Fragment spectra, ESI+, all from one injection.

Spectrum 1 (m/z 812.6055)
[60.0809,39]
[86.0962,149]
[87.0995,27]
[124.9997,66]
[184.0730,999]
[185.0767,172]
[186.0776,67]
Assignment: Probably PC 38:4, C46H84NO8P, as [M+H]+. The selected precursor is its M+2 isotope peak. Confidence 0.83. Collision energy 27.5.

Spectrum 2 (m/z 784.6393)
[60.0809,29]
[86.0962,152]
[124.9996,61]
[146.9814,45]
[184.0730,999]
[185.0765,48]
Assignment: Probably SM 40:3;O2, C45H87N2O6P, as [M+H]+. The selected precursor is its M+1 isotope peak. Confidence 0.88. Collision energy 27.5.

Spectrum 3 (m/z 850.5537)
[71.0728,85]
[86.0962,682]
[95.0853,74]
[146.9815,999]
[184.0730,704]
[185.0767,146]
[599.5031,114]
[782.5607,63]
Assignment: By mass alone: 95.0853 C7H11+, 86.0962 C5H12N+. Collision energy 27.5.

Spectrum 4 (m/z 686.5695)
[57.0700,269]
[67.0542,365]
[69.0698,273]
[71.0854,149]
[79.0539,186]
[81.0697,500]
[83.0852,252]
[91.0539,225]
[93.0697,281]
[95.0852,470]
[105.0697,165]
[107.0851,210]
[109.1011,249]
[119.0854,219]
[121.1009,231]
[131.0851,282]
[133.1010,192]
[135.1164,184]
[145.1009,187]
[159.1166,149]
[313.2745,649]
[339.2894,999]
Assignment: Best ion formula, uncertain: C43H76NO5+. Collision energy 27.5.
Assigned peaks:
- 57.0700: C4H9+
- 67.0542: C5H7+
- 69.0698: C5H9+
- 71.0854: C5H11+
- 79.0539: C6H7+
- 81.0697: C6H9+
- 83.0852: C6H11+
- 91.0539: C7H7+
- 93.0697: C7H9+
- 95.0852: C7H11+
- 105.0697: C8H9+
- 107.0851: C8H11+
- 109.1011: C8H13+
- 119.0854: C9H11+
- 121.1009: C9H13+
- 131.0851: C10H11+
- 133.1010: C10H13+
- 135.1164: C10H15+
- 145.1009: C11H13+
- 159.1166: C12H15+
- 339.2894: C21H39O3+

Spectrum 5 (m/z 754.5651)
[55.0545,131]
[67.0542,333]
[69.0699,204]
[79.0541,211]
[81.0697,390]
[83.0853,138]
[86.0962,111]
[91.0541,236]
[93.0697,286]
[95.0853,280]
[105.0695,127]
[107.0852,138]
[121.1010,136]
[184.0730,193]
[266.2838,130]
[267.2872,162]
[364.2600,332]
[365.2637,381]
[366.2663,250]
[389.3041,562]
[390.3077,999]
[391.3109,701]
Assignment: By mass alone: 121.1010 C9H13+, 107.0852 C8H11+, 105.0695 C8H9+, 95.0853 C7H11+, 93.0697 C7H9+, 91.0541 C7H7+, 86.0962 C5H12N+, 83.0853 C6H11+, 81.0697 C6H9+, 79.0541 C6H7+, 69.0699 C5H9+, 67.0542 C5H7+, 55.0545 C4H7+. Often a marker: 91.0541 (benzyl or tropylium); isomers are possible. Collision energy 27.5.

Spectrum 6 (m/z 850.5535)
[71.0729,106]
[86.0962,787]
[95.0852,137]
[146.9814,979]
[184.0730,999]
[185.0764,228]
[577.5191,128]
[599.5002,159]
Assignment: By mass alone: 95.0852 C7H11+, 86.0962 C5H12N+. Collision energy 27.5.

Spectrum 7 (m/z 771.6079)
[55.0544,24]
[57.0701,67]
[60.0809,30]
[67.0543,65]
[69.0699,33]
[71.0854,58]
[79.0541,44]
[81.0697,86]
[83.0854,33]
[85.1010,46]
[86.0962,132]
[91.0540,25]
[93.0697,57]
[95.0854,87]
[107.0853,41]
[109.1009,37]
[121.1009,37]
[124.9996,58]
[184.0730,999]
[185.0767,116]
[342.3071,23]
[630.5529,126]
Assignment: By mass alone: 95.0854 C7H11+, 93.0697 C7H9+, 86.0962 C5H12N+, 81.0697 C6H9+, 71.0854 C5H11+, 67.0543 C5H7+, 57.0701 C4H9+. Collision energy 27.5.

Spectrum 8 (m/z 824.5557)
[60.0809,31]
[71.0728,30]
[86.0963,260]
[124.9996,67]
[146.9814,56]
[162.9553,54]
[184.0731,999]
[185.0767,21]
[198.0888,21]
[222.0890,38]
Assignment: Probably PC 36:2, C44H84NO8P, as [M+K]+. Another ion of the same compound would help confirm this. Confidence 0.77. Collision energy 27.5.
Assigned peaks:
- 86.0963: C5H12N+
- 162.9553: C2H5KO4P+

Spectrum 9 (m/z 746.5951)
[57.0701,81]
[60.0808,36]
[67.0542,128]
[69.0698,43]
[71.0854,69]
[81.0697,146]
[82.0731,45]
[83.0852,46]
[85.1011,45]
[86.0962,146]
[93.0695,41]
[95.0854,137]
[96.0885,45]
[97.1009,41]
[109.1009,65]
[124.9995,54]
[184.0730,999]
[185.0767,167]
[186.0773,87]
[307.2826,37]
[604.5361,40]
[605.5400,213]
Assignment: By mass alone: 109.1009 C8H13+, 95.0854 C7H11+, 86.0962 C5H12N+, 81.0697 C6H9+, 71.0854 C5H11+, 67.0542 C5H7+, 57.0701 C4H9+. Collision energy 27.5.

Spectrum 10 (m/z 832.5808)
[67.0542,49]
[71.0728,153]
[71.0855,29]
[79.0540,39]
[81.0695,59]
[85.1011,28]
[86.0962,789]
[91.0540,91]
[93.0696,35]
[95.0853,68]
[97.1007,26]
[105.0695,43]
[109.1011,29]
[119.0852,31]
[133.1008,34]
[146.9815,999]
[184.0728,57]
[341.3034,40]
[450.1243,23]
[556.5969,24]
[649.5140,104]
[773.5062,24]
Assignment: Likely formula C46H84NO8P ([M+Na]+, ion C46H84NNaO8P+). Likely class: Glycerophospholipids. Confidence 0.83. Collision energy 27.5.
Assigned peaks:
- 67.0542: C5H7+
- 81.0695: C6H9+
- 86.0962: C5H12N+
- 91.0540: C7H7+
- 95.0853: C7H11+
- 105.0695: C8H9+
- 146.9815: C2H5NaO4P+

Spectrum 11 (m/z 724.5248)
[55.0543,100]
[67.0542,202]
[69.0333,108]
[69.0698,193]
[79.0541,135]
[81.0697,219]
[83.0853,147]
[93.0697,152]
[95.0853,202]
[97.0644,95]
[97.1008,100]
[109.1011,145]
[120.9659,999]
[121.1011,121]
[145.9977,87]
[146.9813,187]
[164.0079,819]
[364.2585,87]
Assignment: By mass alone: 121.1011 C9H13+, 109.1011 C8H13+, 97.1008 C7H13+, 97.0644 C6H9O+, 95.0853 C7H11+, 93.0697 C7H9+, 83.0853 C6H11+, 81.0697 C6H9+, 79.0541 C6H7+, 69.0698 C5H9+, 69.0333 C4H5O+, 67.0542 C5H7+, 55.0543 C4H7+. Collision energy 27.5.

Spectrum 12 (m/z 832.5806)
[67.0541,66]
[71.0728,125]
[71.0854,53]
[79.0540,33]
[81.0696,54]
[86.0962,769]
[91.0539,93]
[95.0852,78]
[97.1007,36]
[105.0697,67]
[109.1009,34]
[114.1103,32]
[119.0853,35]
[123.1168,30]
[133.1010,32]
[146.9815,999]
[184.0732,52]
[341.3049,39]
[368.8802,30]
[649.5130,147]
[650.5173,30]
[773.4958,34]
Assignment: Likely formula C46H84NO8P ([M+Na]+, ion C46H84NNaO8P+). Likely class: Glycerophospholipids. Confidence 0.82. Collision energy 27.5.
Assigned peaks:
- 67.0541: C5H7+
- 71.0854: C5H11+
- 81.0696: C6H9+
- 86.0962: C5H12N+
- 91.0539: C7H7+
- 95.0852: C7H11+
- 105.0697: C8H9+
- 146.9815: C2H5NaO4P+

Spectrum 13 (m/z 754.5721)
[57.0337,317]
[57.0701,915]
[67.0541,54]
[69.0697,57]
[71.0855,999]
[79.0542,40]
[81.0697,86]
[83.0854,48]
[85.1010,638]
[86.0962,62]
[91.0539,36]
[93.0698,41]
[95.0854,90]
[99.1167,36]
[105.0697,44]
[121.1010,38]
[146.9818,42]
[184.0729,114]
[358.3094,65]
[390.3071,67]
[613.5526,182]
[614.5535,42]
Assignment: Best ion formula, uncertain: C43H81NO7P+. Likely class: Glycerophospholipids. Confidence 0.86. Collision energy 27.5.
Assigned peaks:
- 57.0337: C3H5O+
- 57.0701: C4H9+
- 67.0541: C5H7+
- 69.0697: C5H9+
- 71.0855: C5H11+
- 79.0542: C6H7+
- 81.0697: C6H9+
- 83.0854: C6H11+
- 85.1010: C6H13+
- 86.0962: C5H12N+
- 93.0698: C7H9+
- 95.0854: C7H11+
- 105.0697: C8H9+
- 358.3094: C24H40NO+
- 613.5526: C41H73O3+

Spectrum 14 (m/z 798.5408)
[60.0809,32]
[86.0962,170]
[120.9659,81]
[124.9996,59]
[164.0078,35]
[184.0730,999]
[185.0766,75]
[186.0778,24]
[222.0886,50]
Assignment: Best ion formula, uncertain: C45H78NNaO7P+. Likely class: Glycerophospholipids. A better scan would help confirm this. Confidence 0.81. Collision energy 27.5.
Assigned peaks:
- 86.0962: C5H12N+

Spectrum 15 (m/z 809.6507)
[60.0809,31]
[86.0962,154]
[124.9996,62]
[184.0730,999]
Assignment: Likely formula C47H89N2O6P ([M+H]+, ion C47H90N2O6P+). Confidence 0.83. Collision energy 27.5.
Assigned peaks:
- 86.0962: C5H12N+
- 124.9996: C2H6O4P+

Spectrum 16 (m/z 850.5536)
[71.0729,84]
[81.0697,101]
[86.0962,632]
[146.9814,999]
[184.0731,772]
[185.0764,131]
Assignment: By mass alone: 86.0962 C5H12N+, 81.0697 C6H9+. Collision energy 27.5.

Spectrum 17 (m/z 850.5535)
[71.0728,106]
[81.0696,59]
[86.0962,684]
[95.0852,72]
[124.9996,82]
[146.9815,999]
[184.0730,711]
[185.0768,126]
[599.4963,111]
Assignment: By mass alone: 95.0852 C7H11+, 86.0962 C5H12N+, 81.0696 C6H9+. Collision energy 27.5.

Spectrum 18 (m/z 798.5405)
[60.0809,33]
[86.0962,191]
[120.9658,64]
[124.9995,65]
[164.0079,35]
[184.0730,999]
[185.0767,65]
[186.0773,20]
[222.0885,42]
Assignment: Best ion formula, uncertain: C45H78NNaO7P+. A better scan would help confirm this. Confidence 0.80. Collision energy 27.5.
Assigned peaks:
- 86.0962: C5H12N+

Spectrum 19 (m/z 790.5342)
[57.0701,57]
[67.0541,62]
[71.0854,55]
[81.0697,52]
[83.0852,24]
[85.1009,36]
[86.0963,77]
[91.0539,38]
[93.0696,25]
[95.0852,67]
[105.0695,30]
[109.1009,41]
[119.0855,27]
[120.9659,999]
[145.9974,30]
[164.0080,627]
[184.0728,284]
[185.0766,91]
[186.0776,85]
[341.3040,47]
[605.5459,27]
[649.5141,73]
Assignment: Best ion formula, uncertain: C43H78NNaO8P+. Some main peaks are unassigned, so the spectrum may be mixed. Collision energy 27.5.

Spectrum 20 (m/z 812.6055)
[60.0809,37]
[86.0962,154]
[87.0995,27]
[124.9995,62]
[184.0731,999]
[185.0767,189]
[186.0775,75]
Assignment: Probably PC 38:4, C46H84NO8P, as [M+H]+. The selected precursor is its M+2 isotope peak. Confidence 0.82. Collision energy 27.5.

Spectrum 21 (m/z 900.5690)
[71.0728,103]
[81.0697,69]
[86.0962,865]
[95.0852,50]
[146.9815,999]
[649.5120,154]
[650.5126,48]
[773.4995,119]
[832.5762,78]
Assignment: By mass alone: 95.0852 C7H11+, 86.0962 C5H12N+, 81.0697 C6H9+. Often a marker: 86.0962 (leucine or isoleucine immonium); isomers are possible. Collision energy 27.5.

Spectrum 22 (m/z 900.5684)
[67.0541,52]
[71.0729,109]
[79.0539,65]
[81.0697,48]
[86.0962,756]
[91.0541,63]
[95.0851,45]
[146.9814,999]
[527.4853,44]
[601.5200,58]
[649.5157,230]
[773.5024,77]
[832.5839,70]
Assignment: By mass alone: 91.0541 C7H7+, 86.0962 C5H12N+, 79.0539 C6H7+, 67.0541 C5H7+. Often a marker: 86.0962 (leucine or isoleucine immonium); isomers are possible. Collision energy 27.5.
